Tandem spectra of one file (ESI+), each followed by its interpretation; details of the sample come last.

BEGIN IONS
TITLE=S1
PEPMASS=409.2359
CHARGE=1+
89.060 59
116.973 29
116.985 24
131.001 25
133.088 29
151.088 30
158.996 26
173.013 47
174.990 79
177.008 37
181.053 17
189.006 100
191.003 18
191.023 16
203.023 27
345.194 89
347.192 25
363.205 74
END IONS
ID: Low-mass fragments fit 89.060 C4H9O2+. Commonly read as 89.060 (polyethylene glycol unit), though other structures fit. Observed at 8.6 min.

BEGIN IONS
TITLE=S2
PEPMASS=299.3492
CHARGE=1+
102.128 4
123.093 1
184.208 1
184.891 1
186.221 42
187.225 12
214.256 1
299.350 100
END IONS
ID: Ion formula probably C20H44N+. What was isolated is the M+1 isotope of that ion. (p = 0.71). Observed at 9.4 min.

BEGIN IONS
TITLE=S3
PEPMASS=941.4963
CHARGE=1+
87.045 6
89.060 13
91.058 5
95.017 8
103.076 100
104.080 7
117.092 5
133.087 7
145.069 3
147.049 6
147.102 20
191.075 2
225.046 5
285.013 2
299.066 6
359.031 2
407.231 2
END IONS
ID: Low-mass fragments fit 89.060 C4H9O2+, 87.045 C4H7O2+. Observed at 9.7 min.

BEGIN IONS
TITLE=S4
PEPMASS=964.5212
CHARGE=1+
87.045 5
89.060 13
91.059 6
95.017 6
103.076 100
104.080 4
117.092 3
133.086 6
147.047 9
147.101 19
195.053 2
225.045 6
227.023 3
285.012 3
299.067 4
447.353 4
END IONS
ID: Low-mass fragments fit 89.060 C4H9O2+, 87.045 C4H7O2+. Observed at 9.8 min.

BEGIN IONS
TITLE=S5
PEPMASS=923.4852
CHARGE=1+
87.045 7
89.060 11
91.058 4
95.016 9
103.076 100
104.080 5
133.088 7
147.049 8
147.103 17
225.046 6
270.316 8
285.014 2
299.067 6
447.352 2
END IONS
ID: Low-mass fragments fit 89.060 C4H9O2+, 87.045 C4H7O2+. Observed at 9.9 min.

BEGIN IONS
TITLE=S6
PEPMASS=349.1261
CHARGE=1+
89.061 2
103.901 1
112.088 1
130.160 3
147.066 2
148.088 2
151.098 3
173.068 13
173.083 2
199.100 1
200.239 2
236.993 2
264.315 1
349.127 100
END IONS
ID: Low-mass fragments fit 130.160 C8H20N+, 89.061 C4H9O2+. Commonly read as 89.061 (polyethylene glycol unit), though other structures fit. Observed at 10.7 min.

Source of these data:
MS platform: Q Exactive
Preparation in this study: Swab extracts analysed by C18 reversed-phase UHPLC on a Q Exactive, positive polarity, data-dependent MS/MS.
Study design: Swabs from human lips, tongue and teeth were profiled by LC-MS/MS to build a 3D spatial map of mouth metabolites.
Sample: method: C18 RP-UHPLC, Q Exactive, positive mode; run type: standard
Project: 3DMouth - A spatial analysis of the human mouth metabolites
